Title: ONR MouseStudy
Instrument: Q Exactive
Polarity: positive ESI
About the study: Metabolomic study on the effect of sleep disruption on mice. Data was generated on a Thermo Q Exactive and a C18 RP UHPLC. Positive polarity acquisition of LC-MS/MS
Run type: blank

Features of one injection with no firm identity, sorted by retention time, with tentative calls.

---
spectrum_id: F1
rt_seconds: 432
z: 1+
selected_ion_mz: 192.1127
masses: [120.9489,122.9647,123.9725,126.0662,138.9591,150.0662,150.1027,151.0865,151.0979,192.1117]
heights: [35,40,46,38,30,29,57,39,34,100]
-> Tentative composition C10H14N3O+. This scan alone may not settle the call. (p = 0.89).
Peak assignments: 126.0662 C5H8N3O+ (loss of C5H6); 150.0662 C7H8N3O+ (loss of C3H6); 150.1027 C8H12N3+ (loss of C2H2O); 151.0865 C8H11N2O+ (loss of C2H3N); 192.1117 C10H14N3O+ (precursor)

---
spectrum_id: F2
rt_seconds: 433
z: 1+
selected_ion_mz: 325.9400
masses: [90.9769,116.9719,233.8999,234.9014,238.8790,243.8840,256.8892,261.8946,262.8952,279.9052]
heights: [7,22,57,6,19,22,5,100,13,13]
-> Reads as inorganic or metal-containing ion. (p = 0.80)

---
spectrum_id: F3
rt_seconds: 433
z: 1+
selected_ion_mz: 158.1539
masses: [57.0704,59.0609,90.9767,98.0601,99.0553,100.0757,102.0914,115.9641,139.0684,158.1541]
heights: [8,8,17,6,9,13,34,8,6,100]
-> C9H20NO+; most likely C9H19NO as [M+H]+. No structure assigned.

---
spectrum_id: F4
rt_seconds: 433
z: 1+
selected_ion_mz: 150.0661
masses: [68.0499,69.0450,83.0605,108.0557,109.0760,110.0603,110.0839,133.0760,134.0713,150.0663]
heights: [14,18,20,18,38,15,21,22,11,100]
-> Tentative composition C7H8N3O+.

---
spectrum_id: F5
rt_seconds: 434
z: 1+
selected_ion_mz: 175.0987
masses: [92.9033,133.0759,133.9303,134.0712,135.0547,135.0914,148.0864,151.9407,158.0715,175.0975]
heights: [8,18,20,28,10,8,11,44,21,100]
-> Tentative composition C9H11N4+. This scan alone may not settle the call.

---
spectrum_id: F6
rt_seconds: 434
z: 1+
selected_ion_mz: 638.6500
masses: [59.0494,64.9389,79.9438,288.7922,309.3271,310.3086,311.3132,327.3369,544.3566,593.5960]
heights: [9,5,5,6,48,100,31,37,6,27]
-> Mass differences fit C2H7N to 593.5960. Small ions: 59.0494 C3H7O+.

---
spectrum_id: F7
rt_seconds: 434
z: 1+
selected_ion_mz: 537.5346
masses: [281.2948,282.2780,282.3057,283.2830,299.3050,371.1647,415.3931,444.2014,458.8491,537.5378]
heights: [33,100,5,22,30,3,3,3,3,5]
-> Tentatively N-[2-(hexadecanoylamino)ethyl]hexadecanamide, CCCCCCCCCCCCCCCC(=O)NCCNC(=O)CCCCCCCCCCCCCCC or a related isomer (C34H68N2O2, [M+H]+). Class: Fatty Acyls. This scan alone may not settle the call. (p = 0.65).
Structure candidates for C34H68N2O2 [M+H]+, most likely first: 65% N-[2-(hexadecanoylamino)ethyl]hexadecanamide, CCCCCCCCCCCCCCCC(=O)NCCNC(=O)CCCCCCCCCCCCCCC; 3% 2-hexyl-N-[2-(2-hexyldecanoylamino)ethyl]decanamide, CCCCCCCCC(CCCCCC)C(=O)NCCNC(=O)C(CCCCCC)CCCCCCCC; 32% not listed
Peak assignments: 281.2948 C18H37N2+; 282.2780 C18H36NO+; 299.3050 C18H39N2O+; 537.5378 C34H69N2O2+ (precursor)

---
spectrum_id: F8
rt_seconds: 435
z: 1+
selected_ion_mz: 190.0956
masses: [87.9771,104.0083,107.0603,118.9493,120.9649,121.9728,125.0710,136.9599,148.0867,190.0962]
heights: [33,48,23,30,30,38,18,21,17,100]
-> Small ions: 107.0603 C6H7N2+.

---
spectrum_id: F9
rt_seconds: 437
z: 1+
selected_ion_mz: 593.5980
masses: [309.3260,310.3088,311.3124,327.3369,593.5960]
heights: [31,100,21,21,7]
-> Likely CCCCCCCCCCCCCCCCCC(=O)NCCNC(=O)CCCCCCCCCCCCCCCCC or a close isomer (C38H76N2O2, [M+H]+). (p = 0.75).
Structure candidates for C38H76N2O2 [M+H]+, most likely first: 75% CCCCCCCCCCCCCCCCCC(=O)NCCNC(=O)CCCCCCCCCCCCCCCCC; 25% not listed
Peak assignments: 309.3260 C20H41N2+; 310.3088 C20H40NO+; 327.3369 C20H43N2O+; 593.5960 C38H77N2O2+ (precursor)

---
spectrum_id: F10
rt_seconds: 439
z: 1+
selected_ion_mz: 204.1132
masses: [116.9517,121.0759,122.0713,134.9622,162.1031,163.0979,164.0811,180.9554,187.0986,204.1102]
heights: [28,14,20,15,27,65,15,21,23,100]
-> Mass differences fit C2H2O to 162.1031. Small ions: 121.0759 C7H9N2+.

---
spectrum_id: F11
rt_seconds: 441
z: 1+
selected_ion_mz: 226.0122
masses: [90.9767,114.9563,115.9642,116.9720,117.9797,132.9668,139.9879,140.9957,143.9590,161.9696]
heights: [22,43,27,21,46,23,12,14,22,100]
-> Reads as inorganic or metal-containing ion. (p = 0.80)

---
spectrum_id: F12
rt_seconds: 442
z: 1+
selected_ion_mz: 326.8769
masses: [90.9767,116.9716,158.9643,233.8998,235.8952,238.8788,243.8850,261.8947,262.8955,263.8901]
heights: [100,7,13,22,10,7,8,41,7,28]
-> Reads as inorganic or metal-containing ion. (p = 0.80)

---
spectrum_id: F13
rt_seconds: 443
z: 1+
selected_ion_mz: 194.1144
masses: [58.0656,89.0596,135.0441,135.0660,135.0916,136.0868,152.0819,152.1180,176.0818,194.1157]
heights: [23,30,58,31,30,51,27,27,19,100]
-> Small ions: 135.0916 C8H11N2+, 89.0596 C4H9O2+, 58.0656 C3H8N+. Possible markers: 89.0596 (polyethylene glycol unit).

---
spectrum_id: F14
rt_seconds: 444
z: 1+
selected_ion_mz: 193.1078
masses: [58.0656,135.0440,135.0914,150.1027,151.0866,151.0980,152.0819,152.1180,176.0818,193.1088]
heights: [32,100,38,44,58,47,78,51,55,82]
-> Tentative composition C9H13N4O+. This ion alone may not settle the call. (p = 0.82).
Peak assignments: 58.0656 C3H8N+; 135.0914 C8H11N2+ (loss of CH2N2O); 150.1027 C8H12N3+ (loss of HNCO); 151.0866 C8H11N2O+ (loss of CH2N2); 151.0980 C7H11N4+ (loss of C2H2O); 152.0819 C7H10N3O+ (loss of C2H3N); 176.0818 C9H10N3O+ (loss of NH3); 193.1088 C9H13N4O+ (precursor)

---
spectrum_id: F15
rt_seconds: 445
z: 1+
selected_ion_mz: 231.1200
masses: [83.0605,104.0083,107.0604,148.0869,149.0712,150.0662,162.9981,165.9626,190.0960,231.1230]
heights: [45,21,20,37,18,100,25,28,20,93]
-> Small ions: 107.0604 C6H7N2+, 83.0605 C4H7N2+.
